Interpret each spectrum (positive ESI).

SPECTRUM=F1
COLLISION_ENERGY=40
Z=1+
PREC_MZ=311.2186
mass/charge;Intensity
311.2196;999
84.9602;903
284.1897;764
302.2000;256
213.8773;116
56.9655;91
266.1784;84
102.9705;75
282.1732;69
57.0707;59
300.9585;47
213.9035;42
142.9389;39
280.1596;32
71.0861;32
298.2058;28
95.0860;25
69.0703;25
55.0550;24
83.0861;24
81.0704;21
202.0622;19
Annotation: Best ion formula, uncertain: C16H32NaO4+. A better scan would help confirm this. Much of the strong signal is not assigned to this ion. RT = 8.8 min

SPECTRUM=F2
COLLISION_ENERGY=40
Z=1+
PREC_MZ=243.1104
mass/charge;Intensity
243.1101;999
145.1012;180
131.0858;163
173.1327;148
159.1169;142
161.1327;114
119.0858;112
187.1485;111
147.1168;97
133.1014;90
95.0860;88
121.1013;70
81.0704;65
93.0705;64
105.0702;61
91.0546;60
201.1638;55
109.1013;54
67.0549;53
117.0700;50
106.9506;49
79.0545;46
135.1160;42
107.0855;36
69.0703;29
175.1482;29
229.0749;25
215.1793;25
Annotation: Fragments with one fitting formula: 147.1168 C11H15+, 145.1012 C11H13+, 133.1014 C10H13+, 131.0858 C10H11+, 119.0858 C9H11+. RT = 8.8 min

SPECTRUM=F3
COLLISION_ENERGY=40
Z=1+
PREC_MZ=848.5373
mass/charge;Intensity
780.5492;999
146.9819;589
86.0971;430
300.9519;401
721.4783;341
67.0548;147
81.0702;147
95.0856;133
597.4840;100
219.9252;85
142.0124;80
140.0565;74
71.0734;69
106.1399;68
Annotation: Fragments with one fitting formula: 95.0856 C7H11+, 86.0971 C5H12N+, 81.0702 C6H9+, 67.0548 C5H7+. Commonly read as 86.0971 (leucine or isoleucine immonium), though other structures fit. RT = 8.8 min

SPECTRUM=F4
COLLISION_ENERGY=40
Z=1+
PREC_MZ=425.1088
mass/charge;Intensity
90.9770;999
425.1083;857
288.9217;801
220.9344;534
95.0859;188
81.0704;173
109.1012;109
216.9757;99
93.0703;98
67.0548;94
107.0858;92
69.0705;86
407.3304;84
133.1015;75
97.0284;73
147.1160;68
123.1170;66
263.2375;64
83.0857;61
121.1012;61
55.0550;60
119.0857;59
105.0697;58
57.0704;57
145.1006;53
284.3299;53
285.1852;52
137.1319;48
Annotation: Fragments with one fitting formula: 109.1012 C8H13+, 95.0859 C7H11+, 93.0703 C7H9+, 81.0704 C6H9+, 67.0548 C5H7+. The spectrum may be mixed. RT = 8.8 min

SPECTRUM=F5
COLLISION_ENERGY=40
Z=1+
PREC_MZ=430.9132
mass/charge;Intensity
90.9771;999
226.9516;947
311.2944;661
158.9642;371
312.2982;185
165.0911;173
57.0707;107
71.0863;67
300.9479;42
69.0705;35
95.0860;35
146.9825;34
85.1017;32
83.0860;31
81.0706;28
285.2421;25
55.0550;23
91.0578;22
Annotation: Fragments with one fitting formula: 71.0863 C5H11+, 57.0707 C4H9+. The spectrum may be mixed. RT = 8.8 min

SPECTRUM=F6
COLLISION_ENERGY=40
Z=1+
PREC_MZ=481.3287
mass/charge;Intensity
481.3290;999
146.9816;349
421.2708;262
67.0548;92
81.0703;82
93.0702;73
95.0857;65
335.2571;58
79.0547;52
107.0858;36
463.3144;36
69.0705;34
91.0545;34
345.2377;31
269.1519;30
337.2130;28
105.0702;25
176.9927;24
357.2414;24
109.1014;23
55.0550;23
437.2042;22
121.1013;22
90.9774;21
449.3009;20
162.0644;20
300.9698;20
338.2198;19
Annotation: Composition C29H46NaO4+; not identified further. This ion alone may not settle the call. Estimated probability 0.97. RT = 8.8 min

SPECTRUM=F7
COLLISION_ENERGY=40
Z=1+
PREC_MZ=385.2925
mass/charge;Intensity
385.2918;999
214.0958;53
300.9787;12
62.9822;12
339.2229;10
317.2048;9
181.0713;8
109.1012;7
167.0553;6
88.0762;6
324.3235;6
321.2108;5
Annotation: Fragments with one fitting formula: 109.1012 C8H13+, 88.0762 C4H10NO+. RT = 8.8 min

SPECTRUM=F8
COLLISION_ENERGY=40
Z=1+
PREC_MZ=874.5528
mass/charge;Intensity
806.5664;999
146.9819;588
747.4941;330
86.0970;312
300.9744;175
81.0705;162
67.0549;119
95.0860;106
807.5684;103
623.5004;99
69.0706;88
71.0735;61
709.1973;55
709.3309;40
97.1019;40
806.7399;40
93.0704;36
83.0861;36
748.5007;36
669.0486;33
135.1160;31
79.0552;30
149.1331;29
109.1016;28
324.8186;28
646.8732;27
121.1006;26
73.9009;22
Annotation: Fragments with one fitting formula: 95.0860 C7H11+, 86.0970 C5H12N+, 81.0705 C6H9+, 69.0706 C5H9+, 67.0549 C5H7+. Commonly read as 86.0970 (leucine or isoleucine immonium), though other structures fit. RT = 8.8 min

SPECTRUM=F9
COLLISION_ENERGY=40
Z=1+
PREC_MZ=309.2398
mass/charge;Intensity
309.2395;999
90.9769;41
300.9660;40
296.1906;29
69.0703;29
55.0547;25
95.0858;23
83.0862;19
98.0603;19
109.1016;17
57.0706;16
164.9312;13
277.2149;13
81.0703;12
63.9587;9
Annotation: Precursor loses CH4O to 277.2149. Fragments with one fitting formula: 98.0603 C5H8NO+, 95.0858 C7H11+, 83.0862 C6H11+, 69.0703 C5H9+, 55.0547 C4H7+. RT = 8.8 min

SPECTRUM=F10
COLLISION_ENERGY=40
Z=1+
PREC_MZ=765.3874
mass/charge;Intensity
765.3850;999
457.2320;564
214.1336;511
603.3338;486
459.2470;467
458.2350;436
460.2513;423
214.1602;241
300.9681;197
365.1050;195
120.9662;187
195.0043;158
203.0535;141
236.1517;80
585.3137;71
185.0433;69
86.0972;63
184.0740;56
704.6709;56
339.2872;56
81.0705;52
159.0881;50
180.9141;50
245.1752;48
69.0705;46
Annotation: Precursor loses C6H10O5 to 603.3338. Fragments with one fitting formula: 86.0972 C5H12N+, 81.0705 C6H9+, 69.0705 C5H9+. The spectrum may be mixed. RT = 8.8 min

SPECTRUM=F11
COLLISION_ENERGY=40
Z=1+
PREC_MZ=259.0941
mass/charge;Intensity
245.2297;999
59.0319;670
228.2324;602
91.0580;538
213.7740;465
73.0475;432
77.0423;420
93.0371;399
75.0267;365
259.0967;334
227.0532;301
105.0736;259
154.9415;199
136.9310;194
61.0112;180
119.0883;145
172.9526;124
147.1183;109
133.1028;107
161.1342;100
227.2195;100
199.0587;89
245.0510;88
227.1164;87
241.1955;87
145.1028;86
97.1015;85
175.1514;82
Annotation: Fragments with one fitting formula: 97.1015 C7H13+. The spectrum may be mixed. RT = 8.8 min

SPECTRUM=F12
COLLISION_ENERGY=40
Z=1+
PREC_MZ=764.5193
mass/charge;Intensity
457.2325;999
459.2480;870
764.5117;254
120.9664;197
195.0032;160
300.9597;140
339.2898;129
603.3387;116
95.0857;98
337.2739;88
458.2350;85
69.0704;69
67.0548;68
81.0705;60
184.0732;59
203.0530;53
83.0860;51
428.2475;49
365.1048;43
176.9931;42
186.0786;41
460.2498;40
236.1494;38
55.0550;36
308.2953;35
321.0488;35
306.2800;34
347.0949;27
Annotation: Fragments with one fitting formula: 95.0857 C7H11+, 83.0860 C6H11+, 81.0705 C6H9+, 69.0704 C5H9+, 67.0548 C5H7+. RT = 8.8 min

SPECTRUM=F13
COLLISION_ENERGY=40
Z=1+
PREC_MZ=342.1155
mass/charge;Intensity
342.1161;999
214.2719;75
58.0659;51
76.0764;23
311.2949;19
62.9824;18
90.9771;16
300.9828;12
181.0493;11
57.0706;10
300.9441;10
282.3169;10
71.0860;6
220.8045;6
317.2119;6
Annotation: Fragments with one fitting formula: 76.0764 C3H10NO+, 71.0860 C5H11+, 58.0659 C3H8N+, 57.0706 C4H9+. RT = 8.8 min

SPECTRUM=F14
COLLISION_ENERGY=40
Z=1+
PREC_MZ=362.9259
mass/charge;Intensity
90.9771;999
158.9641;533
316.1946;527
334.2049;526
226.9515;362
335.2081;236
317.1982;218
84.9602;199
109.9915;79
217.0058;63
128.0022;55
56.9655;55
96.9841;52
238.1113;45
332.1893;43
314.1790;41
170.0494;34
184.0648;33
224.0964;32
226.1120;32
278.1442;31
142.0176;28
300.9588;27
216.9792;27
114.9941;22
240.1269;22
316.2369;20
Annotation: Reads as inorganic or metal-containing ion. A better scan would help confirm this. Estimated probability 0.78. The spectrum may be mixed. RT = 8.8 min

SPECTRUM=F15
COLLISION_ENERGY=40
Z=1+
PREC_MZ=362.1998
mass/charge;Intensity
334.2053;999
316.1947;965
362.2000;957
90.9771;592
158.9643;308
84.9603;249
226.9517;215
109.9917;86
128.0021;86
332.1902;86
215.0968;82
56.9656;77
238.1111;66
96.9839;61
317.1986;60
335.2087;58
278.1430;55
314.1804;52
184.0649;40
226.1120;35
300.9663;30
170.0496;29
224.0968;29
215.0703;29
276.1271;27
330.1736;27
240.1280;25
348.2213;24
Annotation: Likely calcium adduct ion: CaC16H35N2O2Cl+. Estimated probability 0.57. RT = 8.8 min

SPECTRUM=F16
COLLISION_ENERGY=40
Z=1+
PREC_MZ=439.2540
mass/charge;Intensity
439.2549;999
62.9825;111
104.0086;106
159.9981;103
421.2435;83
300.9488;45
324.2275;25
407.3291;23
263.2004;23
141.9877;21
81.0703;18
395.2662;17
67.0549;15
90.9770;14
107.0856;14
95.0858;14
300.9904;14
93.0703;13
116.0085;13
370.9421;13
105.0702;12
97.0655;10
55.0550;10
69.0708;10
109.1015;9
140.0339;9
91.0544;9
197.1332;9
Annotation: Precursor loses H2O to 421.2435, CO2 to 395.2662. Fragments with one fitting formula: 107.0856 C8H11+, 95.0858 C7H11+, 93.0703 C7H9+, 81.0703 C6H9+, 67.0549 C5H7+. RT = 8.8 min

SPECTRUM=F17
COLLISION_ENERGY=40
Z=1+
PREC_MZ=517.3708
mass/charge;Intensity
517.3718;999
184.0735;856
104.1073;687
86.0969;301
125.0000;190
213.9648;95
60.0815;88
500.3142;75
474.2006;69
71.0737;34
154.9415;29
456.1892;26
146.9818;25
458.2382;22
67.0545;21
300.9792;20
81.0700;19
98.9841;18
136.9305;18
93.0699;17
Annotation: Fragments with one fitting formula: 104.1073 C5H14NO+, 86.0969 C5H12N+, 60.0815 C3H10N+. Commonly read as 104.1073 (choline), though other structures fit. RT = 8.8 min

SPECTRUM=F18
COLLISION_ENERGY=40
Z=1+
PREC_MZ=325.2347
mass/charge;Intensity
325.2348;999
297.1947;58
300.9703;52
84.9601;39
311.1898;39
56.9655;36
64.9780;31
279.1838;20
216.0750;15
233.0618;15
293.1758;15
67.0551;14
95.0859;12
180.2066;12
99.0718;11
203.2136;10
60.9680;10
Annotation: Composition C17H34NaO4+; not identified further. This ion alone may not settle the call. RT = 8.8 min

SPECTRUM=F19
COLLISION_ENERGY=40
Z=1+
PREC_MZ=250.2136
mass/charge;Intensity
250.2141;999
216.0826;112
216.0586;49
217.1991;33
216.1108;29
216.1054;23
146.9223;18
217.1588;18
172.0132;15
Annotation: Composition C14H29NNaO+; not identified further. This ion alone may not settle the call. RT = 8.8 min

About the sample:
Organism: Triticum aestivum
Mass spectrometer: Thermo Q Exactive HF-X Orbitrap
Extract: 80% methanol
Strain: Zhengmai 7698
Material: grain
Method: positive polarity, C18
Sample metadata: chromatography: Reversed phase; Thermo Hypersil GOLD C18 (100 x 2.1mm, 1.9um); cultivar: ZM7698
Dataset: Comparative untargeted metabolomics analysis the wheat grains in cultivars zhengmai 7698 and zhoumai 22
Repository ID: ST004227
